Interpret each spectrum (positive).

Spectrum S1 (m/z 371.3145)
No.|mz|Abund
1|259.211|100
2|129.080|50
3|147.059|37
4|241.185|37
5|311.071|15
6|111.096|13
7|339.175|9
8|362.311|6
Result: Best ion formula, uncertain: C22H43O4+. This scan alone may not settle the call. Some main peaks are unassigned, so the spectrum may be mixed. tR 11.8 min.

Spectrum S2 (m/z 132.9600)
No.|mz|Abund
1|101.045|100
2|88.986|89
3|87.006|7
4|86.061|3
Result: Reads as inorganic or metal-containing ion. This scan alone may not settle the call. (p = 0.78). tR 11.8 min.

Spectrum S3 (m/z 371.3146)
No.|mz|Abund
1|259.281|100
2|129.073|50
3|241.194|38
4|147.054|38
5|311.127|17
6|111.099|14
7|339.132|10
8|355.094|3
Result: Best ion formula, uncertain: C22H43O4+. This scan alone may not settle the call. Some main peaks are unassigned, so the spectrum may be mixed. tR 11.8 min.

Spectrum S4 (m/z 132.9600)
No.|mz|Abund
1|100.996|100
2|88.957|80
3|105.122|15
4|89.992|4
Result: Reads as inorganic or metal-containing ion. This scan alone may not settle the call. (p = 0.78). tR 11.8 min.

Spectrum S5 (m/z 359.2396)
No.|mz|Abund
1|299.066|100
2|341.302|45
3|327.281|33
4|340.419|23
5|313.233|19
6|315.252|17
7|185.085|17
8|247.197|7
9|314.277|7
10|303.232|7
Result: Reads as siloxane background ion. This scan alone may not settle the call. (p = 0.93). tR 11.7 min.

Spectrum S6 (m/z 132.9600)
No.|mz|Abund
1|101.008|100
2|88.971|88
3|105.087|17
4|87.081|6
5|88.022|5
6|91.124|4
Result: Reads as inorganic or metal-containing ion. This scan alone may not settle the call. (p = 0.78). tR 11.7 min.

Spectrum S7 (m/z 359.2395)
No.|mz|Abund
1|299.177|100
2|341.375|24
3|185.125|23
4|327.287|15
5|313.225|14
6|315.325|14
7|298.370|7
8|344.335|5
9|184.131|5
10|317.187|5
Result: Reads as siloxane background ion. This scan alone may not settle the call. (p = 0.93). tR 11.9 min.

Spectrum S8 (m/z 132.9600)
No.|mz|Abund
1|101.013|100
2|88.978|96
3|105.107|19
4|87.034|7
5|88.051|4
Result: Reads as inorganic or metal-containing ion. This scan alone may not settle the call. (p = 0.78). tR 11.7 min.

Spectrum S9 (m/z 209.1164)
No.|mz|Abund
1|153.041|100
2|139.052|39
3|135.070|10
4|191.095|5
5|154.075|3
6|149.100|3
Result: Best ion formula, uncertain: C12H17O3+. This scan alone may not settle the call. Some main peaks are unassigned, so the spectrum may be mixed. tR 11.6 min.

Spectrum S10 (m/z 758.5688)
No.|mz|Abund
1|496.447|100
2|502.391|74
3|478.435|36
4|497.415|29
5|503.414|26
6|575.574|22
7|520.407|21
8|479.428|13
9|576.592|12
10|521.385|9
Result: Best ion formula, uncertain: C42H81NO8P+. This scan alone may not settle the call. (p = 0.76). tR 11.8 min.
Annotated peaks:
503.414: C32H55O4+
497.415: C30H58O3P+
478.435: C27H61NO3P+

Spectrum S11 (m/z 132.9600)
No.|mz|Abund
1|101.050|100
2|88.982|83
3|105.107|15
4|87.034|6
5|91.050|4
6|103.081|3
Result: Reads as inorganic or metal-containing ion. This scan alone may not settle the call. (p = 0.78). tR 11.7 min.

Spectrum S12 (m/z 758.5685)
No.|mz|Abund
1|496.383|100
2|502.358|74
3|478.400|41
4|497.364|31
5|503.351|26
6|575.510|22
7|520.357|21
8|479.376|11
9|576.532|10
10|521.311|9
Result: Best ion formula, uncertain: C42H81NO8P+. This scan alone may not settle the call. tR 11.7 min.

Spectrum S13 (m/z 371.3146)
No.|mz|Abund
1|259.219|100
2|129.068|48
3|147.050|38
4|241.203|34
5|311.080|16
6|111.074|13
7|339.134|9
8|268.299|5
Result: Best ion formula, uncertain: C22H43O4+. This scan alone may not settle the call. Some main peaks are unassigned, so the spectrum may be mixed. tR 11.8 min.

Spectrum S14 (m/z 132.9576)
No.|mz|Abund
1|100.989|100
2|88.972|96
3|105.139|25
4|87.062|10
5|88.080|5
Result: Reads as inorganic or metal-containing ion. This scan alone may not settle the call. (p = 0.76). tR 11.6 min.

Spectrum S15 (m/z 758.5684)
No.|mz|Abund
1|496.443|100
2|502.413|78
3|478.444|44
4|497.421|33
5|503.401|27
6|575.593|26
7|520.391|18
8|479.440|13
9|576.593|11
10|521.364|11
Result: Best ion formula, uncertain: C42H81NO8P+. This scan alone may not settle the call. (p = 0.77). tR 11.7 min.
Annotated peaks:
521.364: C27H54O7P+
497.421: C30H57O5+

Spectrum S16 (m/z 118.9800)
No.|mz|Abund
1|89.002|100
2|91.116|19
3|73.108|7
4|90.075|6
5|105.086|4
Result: Reads as inorganic or metal-containing ion. This scan alone may not settle the call. (p = 0.78). tR 11.8 min.

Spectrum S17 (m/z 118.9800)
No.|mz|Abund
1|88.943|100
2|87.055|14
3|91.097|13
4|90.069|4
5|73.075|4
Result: Reads as inorganic or metal-containing ion. This scan alone may not settle the call. (p = 0.78). tR 11.7 min.

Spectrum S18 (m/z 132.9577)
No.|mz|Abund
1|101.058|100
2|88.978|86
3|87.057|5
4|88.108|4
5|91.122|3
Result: Reads as inorganic or metal-containing ion. This scan alone may not settle the call. (p = 0.71). tR 11.7 min.

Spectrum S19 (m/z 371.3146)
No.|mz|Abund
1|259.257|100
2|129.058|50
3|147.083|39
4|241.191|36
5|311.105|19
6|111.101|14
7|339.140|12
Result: Best ion formula, uncertain: C22H43O4+. This scan alone may not settle the call. Some main peaks are unassigned, so the spectrum may be mixed. tR 11.8 min.

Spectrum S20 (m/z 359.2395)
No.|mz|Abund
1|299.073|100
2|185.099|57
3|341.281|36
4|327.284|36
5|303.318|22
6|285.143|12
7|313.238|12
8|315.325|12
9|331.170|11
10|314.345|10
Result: Reads as siloxane background ion. This scan alone may not settle the call. (p = 0.93). tR 11.8 min.

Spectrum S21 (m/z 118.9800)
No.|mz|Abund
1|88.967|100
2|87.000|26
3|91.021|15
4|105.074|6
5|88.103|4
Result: Reads as inorganic or metal-containing ion. This scan alone may not settle the call. (p = 0.78). tR 11.7 min.

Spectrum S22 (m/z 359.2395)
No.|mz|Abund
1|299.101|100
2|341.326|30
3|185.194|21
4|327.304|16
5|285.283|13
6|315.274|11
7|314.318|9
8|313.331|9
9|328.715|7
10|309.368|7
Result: Reads as siloxane background ion. This scan alone may not settle the call. (p = 0.93). tR 11.8 min.

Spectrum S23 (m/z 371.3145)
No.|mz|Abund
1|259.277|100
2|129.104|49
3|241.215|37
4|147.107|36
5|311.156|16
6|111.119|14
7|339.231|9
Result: Best ion formula, uncertain: C22H43O4+. This scan alone may not settle the call. Some main peaks are unassigned, so the spectrum may be mixed. tR 11.8 min.

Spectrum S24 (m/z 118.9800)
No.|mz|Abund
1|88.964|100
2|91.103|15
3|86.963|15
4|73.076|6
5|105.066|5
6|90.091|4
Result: Reads as inorganic or metal-containing ion. This scan alone may not settle the call. (p = 0.78). tR 11.6 min.

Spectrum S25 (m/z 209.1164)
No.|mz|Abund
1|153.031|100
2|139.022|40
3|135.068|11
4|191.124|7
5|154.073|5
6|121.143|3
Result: Ion formula C12H17O3+; adduct and structure open. This scan alone may not settle the call. Some main peaks are unassigned, so the spectrum may be mixed. tR 11.6 min.

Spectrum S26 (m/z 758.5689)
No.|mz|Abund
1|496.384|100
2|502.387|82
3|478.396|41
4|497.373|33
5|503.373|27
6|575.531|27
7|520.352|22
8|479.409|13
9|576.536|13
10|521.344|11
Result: Best ion formula, uncertain: C42H81NO8P+. This scan alone may not settle the call. (p = 0.71). tR 11.7 min.
Annotated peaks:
497.373: C29H54O4P+
479.409: C30H55O4+

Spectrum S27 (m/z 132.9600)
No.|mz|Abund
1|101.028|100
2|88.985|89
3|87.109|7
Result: Reads as inorganic or metal-containing ion. This scan alone may not settle the call. (p = 0.78). tR 11.7 min.

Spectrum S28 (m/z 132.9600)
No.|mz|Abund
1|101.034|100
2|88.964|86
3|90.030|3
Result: Reads as inorganic or metal-containing ion. This scan alone may not settle the call. (p = 0.78). tR 11.7 min.

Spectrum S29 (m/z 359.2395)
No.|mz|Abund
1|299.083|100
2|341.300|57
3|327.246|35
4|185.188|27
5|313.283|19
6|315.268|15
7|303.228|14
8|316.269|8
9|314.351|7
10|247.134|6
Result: Reads as siloxane background ion. This scan alone may not settle the call. (p = 0.93). tR 11.8 min.

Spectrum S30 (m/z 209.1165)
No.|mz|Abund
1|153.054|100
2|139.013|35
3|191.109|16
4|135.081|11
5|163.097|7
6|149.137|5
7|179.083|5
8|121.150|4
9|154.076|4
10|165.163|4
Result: Best ion formula, uncertain: C12H17O3+. (p = 0.85). tR 11.7 min.
Chance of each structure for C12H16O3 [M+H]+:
Primin, CCCCCC1=CC(=O)C=C(OC)C1=O 32%
something else 68%
Annotated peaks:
153.054: C8H9O3+ loss of C4H8
135.081: C9H11O+ loss of C3H6O2

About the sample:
Sample origin: Homo sapiens
Mass spectrometer: LTQ Orbitrap Velos (Thermo Scientific)
Preparation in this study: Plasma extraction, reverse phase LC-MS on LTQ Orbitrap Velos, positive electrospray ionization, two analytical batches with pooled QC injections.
Sample: material: maternal plasma
Study: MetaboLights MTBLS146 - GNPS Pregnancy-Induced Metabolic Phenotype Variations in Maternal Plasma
